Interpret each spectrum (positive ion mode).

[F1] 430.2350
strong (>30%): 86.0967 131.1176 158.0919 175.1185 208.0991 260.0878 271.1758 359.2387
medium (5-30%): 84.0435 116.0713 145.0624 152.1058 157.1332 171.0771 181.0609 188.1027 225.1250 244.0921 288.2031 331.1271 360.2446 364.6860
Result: Small ions: 116.0713 C5H10NO2+, 86.0967 C5H12N+. Eluted at 2.5 min.

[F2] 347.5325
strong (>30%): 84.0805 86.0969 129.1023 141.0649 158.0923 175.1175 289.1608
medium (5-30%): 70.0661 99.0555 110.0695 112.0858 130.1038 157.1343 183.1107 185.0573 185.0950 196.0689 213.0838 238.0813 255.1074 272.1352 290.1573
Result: Small ions: 141.0649 C6H9N2O2+, 99.0555 C4H7N2O+, 86.0969 C5H12N+, 84.0805 C5H10N+, 70.0661 C4H8N+. Eluted at 2.5 min.

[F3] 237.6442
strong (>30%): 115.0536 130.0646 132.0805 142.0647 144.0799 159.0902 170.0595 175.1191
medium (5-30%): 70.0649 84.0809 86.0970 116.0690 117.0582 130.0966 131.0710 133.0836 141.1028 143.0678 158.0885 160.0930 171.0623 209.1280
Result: No annotation. Eluted at 2.6 min.

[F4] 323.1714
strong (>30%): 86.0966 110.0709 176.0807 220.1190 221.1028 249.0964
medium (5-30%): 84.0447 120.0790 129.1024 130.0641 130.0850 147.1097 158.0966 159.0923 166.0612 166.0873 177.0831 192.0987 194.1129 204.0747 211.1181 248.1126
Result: Tentative formulas, best first: C15H23N4O4+ (79% of fragment height). If right, neutral C15H22N4O4, [M+H]+. Under C15H23N4O4+: fragments: 249.0964 C11H13N4O3+, 221.1028 C10H13N4O2+, 211.1181 C9H15N4O2+, 204.0747 C10H10N3O2+, 194.1129 C6H16N3O4+, 192.0987 C6H14N3O4+, 176.0807 C9H10N3O+, 166.0612 C7H8N3O2+, 159.0923 C10H11N2+, 158.0966 C11H12N+, 130.0850 C6H12NO2+, 130.0641 C9H8N+, 129.1024 C6H13N2O+, 110.0709 C5H8N3+, 86.0966 C5H12N+, 84.0447 C4H6NO+. Eluted at 2.6 min.

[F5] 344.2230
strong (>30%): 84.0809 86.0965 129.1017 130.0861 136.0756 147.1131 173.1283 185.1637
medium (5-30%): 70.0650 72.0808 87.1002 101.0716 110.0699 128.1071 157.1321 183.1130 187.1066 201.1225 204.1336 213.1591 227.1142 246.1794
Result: Small ions: 101.0716 C4H9N2O+, 86.0965 C5H12N+, 84.0809 C5H10N+, 72.0808 C4H10N+, 70.0650 C4H8N+. Eluted at 2.7 min.

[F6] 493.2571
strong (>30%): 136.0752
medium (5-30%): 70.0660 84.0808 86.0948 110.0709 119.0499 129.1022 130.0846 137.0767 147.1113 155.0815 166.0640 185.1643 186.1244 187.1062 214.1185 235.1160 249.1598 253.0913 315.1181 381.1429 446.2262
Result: Small ions: 147.1113 C6H15N2O2+, 84.0808 C5H10N+, 70.0660 C4H8N+. Eluted at 2.8 min.

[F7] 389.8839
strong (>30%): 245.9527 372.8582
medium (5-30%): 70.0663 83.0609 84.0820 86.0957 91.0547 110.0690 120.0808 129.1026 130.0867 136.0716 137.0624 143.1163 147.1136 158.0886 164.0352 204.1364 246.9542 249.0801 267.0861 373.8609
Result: Precursor loses NH3 to 372.8582. Small ions: 130.0867 C6H12NO2+, 129.1026 C6H13N2O+, 120.0808 C8H10N+, 91.0547 C7H7+, 86.0957 C5H12N+, 83.0609 C4H7N2+. Eluted at 3.0 min.

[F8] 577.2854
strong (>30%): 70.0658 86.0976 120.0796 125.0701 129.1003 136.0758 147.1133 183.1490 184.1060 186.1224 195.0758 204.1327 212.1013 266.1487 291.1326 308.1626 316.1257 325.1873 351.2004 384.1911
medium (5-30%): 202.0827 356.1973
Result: Small ions: 70.0658 C4H8N+. Eluted at 3.0 min.

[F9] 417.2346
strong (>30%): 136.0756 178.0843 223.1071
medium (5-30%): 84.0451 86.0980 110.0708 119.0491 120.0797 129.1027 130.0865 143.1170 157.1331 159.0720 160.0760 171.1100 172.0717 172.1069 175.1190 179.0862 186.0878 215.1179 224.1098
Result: Small ions: 130.0865 C6H12NO2+, 129.1027 C6H13N2O+, 84.0451 C4H6NO+. Eluted at 3.1 min.

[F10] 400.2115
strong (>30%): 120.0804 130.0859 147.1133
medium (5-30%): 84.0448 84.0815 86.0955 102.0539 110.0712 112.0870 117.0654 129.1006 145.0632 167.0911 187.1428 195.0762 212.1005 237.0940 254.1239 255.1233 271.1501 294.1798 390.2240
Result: Small ions: 120.0804 C8H10N+, 102.0539 C4H8NO2+, 86.0955 C5H12N+, 84.0815 C5H10N+, 84.0448 C4H6NO+. Eluted at 3.4 min.

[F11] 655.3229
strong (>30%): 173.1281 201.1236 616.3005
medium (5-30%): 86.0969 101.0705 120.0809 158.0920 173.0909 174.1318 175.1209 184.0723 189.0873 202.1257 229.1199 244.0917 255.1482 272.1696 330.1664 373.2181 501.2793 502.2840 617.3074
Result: Small ions: 120.0809 C8H10N+, 101.0705 C4H9N2O+, 86.0969 C5H12N+. Eluted at 3.5 min.

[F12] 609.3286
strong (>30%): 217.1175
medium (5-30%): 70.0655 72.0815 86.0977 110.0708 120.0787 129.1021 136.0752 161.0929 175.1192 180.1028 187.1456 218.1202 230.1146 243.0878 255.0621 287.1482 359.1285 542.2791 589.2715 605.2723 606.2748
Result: Small ions: 72.0815 C4H10N+, 70.0655 C4H8N+. Eluted at 3.6 min.

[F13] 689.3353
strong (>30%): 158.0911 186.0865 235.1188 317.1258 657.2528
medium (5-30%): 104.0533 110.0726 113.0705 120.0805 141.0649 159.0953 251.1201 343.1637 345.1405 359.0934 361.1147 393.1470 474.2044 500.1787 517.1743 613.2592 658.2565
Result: Small ions: 141.0649 C6H9N2O2+, 120.0805 C8H10N+, 113.0705 C5H9N2O+. Eluted at 3.6 min.

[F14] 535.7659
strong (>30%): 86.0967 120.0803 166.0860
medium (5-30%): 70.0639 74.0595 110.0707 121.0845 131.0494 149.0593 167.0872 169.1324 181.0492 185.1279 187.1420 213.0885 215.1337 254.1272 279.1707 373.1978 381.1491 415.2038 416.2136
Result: Small ions: 120.0803 C8H10N+, 86.0967 C5H12N+, 74.0595 C3H8NO+, 70.0639 C4H8N+. Eluted at 3.7 min.

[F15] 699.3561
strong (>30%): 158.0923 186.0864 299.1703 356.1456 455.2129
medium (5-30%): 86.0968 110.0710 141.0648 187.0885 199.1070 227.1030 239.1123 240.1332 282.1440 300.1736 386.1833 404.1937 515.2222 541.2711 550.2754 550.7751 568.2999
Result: Small ions: 86.0968 C5H12N+. Eluted at 3.8 min.

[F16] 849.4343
strong (>30%): 169.0961 [C8H13N2O2+] 282.1814 [C14H24N3O3+] 316.1503 387.2231
medium (5-30%): 141.1027 [C7H13N2O+] 173.1277 [C8H17N2O2+] 201.1229 [C9H17N2O3+] 219.1339 235.1075 [C12H15N2O3+] 283.1845 317.1518 388.2247 435.2226 463.2181 534.2917 560.2707 613.2955 631.3068 716.4023 [C33H58N5O12+] 744.3945 [C36H54N7O10+] 745.3942 [C33H57N6O13+] 849.4363 [C39H61N8O13+ precursor]
Result: Likely formula C39H60N8O13 ([M+H]+, ion C39H61N8O13+). Class: Polypeptides. Eluted at 3.9 min.

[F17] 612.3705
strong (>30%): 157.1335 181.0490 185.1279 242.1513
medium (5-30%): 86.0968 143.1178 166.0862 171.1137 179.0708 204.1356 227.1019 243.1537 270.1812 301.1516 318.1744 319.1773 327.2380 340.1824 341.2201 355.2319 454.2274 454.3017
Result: Small ions: 86.0968 C5H12N+. Eluted at 3.9 min.

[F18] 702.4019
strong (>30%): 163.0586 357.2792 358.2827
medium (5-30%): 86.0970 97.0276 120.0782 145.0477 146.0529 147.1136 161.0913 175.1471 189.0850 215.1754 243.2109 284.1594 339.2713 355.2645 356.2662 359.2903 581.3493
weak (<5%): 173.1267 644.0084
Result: Small ions: 161.0913 C6H13N2O3+, 86.0970 C5H12N+. Eluted at 4.6 min.

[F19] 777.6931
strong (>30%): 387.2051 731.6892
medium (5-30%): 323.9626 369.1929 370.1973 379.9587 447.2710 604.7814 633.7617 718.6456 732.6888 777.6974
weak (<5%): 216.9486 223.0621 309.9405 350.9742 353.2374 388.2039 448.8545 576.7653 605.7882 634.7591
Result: Best ion formula, uncertain: C47H94NaO6+. A better scan would help confirm this. Eluted at 4.8 min.

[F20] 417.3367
strong (>30%): 133.1023 135.1166 [C10H15+] 147.1168 [C11H15+] 149.1324 [C11H17+] 161.1320 [C12H17+] 175.1481 [C13H19+] 215.1790 [C16H23+] 399.3281
medium (5-30%): 81.0701 [C6H9+] 95.0855 [C7H11+] 107.0866 109.1014 [C8H13+] 121.1022 159.1178 163.1470 [C12H19+] 189.1640 [C14H21+] 201.1643 [C15H21+] 237.1839 [C15H25O2+] 243.2087 [C18H27+] 257.2225 317.2447 [C21H33O2+] 400.3345 [C27H44O2+•]
Result: Composition C27H45O3+; not identified further. Eluted at 6.9 min.

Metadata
Organism: Acinonyx jubatus
Mass spectrometer: maXis
Treatment: diet transition phase 3
Method: C18 UHPLC, maXis Q-TOF, positive mode
Extract: 50% methanol
Material: feces
Dataset: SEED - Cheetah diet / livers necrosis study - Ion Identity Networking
